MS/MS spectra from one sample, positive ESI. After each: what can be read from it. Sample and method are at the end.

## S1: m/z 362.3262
327.2899 100 C20H39O3+ (loss of H2O + NH3)
345.3007 51 C20H41O4+ (loss of NH3)
253.2529 31 C17H33O+ (loss of C3H11NO3)
362.3276 17 C20H44NO4+ (precursor)
271.2633 8 C17H35O2+ (loss of C3H9NO2)
95.0869 5
57.0733 5
71.0878 5
109.1024 4
123.1177 3
85.1030 3
Annotation: Likely the lipid MG 17:0 (C20H40O4, [M+NH4]+). Estimated probability 0.83. It comes off at 3.1 min.

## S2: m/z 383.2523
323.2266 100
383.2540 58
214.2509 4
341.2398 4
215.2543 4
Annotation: Best ion formula, uncertain: C20H40KO4+. Another ion of the same compound would help confirm this. It comes off at 3.1 min.

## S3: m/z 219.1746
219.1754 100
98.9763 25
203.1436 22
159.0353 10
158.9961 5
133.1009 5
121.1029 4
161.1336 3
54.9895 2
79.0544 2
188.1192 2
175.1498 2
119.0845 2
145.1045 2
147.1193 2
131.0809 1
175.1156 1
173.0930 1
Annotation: Small ions: 161.1336 C12H17+, 133.1009 C10H13+, 79.0544 C6H7+. It comes off at 3.2 min.

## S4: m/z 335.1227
335.1248 100 C19H20NaO4+ (precursor)
149.0231 17 C8H5O3+ (loss of C11H15NaO)
317.2043 4
71.0888 3
282.2483 3
141.1277 2
293.1345 2
252.1399 2
223.1726 1
192.1136 1
205.0851 1
252.1804 1
252.1694 1
57.0725 1
223.1078 1
123.1206 1
251.0793 1
191.0898 1
Annotation: Tentatively Benzyl butyl phthalate, CCCCOC(=O)c1ccccc1C(=O)OCc1ccccc1 or a related isomer (C19H20O4, [M+Na]+). Another ion of the same compound would help confirm this. Estimated probability 0.52. It comes off at 3.2 min.

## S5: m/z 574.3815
574.3852 100 C28H58NNaO7P+ (precursor)
515.3116 27 C25H49NaO7P+ (loss of C3H9N)
557.4560 12
369.3344 3
88.1133 3 C5H14N+
445.2261 3
279.2366 2
277.2144 2 C16H30NaO2+
104.1078 2 C5H14NO+
539.3962 2
100.1130 2 C6H14N+
530.1947 2
473.3608 2
521.4316 1
146.9830 1 C2H5NaO4P+
237.1843 1
539.3508 1
Annotation: Likely formula C28H58NO7P ([M+Na]+, ion C28H58NNaO7P+). Likely class: Glycerophospholipids. Estimated probability 0.81. It comes off at 3.2 min.

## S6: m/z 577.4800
577.4796 100 C36H65O5+ (precursor)
559.4714 54 C36H63O4+ (loss of H2O)
532.2786 12
419.3913 8 C28H51O2+ (loss of C8H14O3)
405.3708 5
541.4722 5
435.3456 5 C27H47O4+ (loss of C9H18O)
449.3624 4 C28H49O4+ (loss of C8H16O)
523.4456 4
119.0841 3
425.3523 2
560.3880 2
560.4642 2
531.2868 2
279.2334 2
412.1737 2
403.3501 2
391.3563 2
Annotation: Best ion formula, uncertain: C36H65O5+. Estimated probability 0.79. It comes off at 3.2 min.
Candidates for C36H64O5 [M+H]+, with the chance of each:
- 0.15 CC1CC(C)(C)C2CCC3(C)C(CCC4C5(C)CCC(C(C)C(O)CC(O)C(O)C(O)CO)C5CCC43C)C2(C)C1
- 0.09 CCCCCCC=CCCCCCCCCOC(=O)CCCC=CCC1C(O)CC(O)C1C=CC(O)CCCCC
- 0.06 COCC(O)CC1CCCC(C2CCC(C)C3C(O)C4C(C)C5(C)C(O)C(C(C)O)C(C)CC5(C)CC4(C)CC23)C1
- 0.04 CCCCCCCCCCCCOC(=O)CCC(C)C1CCC2C3C(O)CC4CC(O)CCC4(C)C3CC(O)C12C
- 0.66 other

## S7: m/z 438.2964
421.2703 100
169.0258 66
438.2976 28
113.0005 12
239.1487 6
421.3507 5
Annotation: Mass differences fit NH3 to 421.2703. Ranked ion formulas (unconfirmed): C21H45NO6P+, score 0.79; C26H41NNaO3+, score 0.09. Under C21H45NO6P+: fragments: 421.2703 C21H42O6P+, 169.0258 C4H10O5P+, 113.0005 CH6O4P+. It comes off at 3.3 min.

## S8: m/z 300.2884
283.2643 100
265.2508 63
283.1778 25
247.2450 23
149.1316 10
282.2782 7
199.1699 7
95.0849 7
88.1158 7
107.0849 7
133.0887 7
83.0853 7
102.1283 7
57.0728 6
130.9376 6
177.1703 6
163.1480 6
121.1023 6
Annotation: Composition C18H38NO2+; not identified further. This scan alone may not settle the call. It comes off at 3.3 min.

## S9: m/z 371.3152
371.3162 100 C22H43O4+ (precursor)
129.0549 87 C6H9O3+
88.1135 46
259.1904 31 C14H27O4+ (loss of C8H16)
111.0449 27 C6H7O2+
147.0656 26 C6H11O4+
241.1794 23 C14H25O3+ (loss of C8H18O)
101.0608 18 C5H9O2+
354.3475 5
57.0728 5
71.0879 5
83.0512 4
59.0633 3
Annotation: Tentatively Di(2-ethylhexyl) adipate, CCCCC(CC)COC(=O)CCCCC(=O)OCC(CC)CCCC (C22H42O4, [M+H]+). Likely class: Fatty Acyls. Estimated probability 0.56. It comes off at 3.3 min.
Candidates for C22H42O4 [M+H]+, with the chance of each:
- 0.56 Di(2-ethylhexyl) adipate, CCCCC(CC)COC(=O)CCCCC(=O)OCC(CC)CCCC
- 0.12 Dioctyl adipate, CCCCCCCCOC(=O)CCCCC(=O)OCCCCCCCC
- 0.04 bis(6-methylheptyl) hexanedioate, CC(C)CCCCCOC(=O)CCCCC(=O)OCCCCCC(C)C
- 0.28 other

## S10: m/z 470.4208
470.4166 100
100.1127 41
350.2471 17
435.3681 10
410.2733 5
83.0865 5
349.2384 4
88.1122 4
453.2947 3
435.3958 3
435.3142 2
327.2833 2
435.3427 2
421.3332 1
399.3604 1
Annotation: Small ions: 100.1127 C6H14N+, 88.1122 C5H14N+, 83.0865 C6H11+. It comes off at 3.3 min.

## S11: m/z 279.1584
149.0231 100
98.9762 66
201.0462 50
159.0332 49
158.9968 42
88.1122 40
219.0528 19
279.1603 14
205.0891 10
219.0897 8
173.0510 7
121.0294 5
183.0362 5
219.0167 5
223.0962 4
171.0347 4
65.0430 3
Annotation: Likely calcium adduct ion: CaC10H27N2O4+. Estimated probability 0.73. It comes off at 3.4 min.

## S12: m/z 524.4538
524.4548 100 C28H62NO7+ (precursor)
507.4266 52 C28H59O7+ (loss of NH3)
489.4302 15
471.4215 10
88.1125 7
373.2386 5
419.3623 5
133.0862 4
184.0743 4
357.2430 4
177.1096 4
507.2888 4
506.3680 3
480.5127 3
283.1684 3
116.1099 3
89.0618 3
480.3941 3
Annotation: Likely formula C28H58O7 ([M+NH4]+, ion C28H62NO7+). This scan alone may not settle the call. Estimated probability 0.76. It comes off at 3.5 min.
Candidates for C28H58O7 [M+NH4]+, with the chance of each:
- 0.43 CCCCCCCCCCCCCCCCOCCOCCOCCOCCOCCOCCO
- 0.57 other

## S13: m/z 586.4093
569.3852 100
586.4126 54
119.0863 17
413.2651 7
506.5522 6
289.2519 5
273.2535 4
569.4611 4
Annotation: Mass differences fit NH3 to 569.3852. Small ions: 119.0863 C9H11+. Ranked ion formulas (unconfirmed): C32H58N3NaO3P+, score 0.17. It comes off at 3.5 min.

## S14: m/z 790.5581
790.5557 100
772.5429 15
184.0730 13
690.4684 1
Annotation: Best ion formula, uncertain: C42H81NO10P+. It comes off at 3.5 min.

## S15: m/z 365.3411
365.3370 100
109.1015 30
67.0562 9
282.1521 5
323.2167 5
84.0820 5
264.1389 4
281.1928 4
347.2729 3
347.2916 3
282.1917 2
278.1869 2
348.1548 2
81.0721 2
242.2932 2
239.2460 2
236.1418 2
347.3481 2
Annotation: Small ions: 109.1015 C8H13+, 84.0820 C5H10N+. Often a marker: 84.0820 (lysine or pipecolate immonium); isomers are possible. It comes off at 3.6 min.

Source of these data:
Sample origin: Homo sapiens
Sample: clinical group: scleroderma, high risk, normal pulmonary pressures; method: reversed-phase LC-MS, positive mode, QTOF; treatment: rest; material: plasma
Dataset: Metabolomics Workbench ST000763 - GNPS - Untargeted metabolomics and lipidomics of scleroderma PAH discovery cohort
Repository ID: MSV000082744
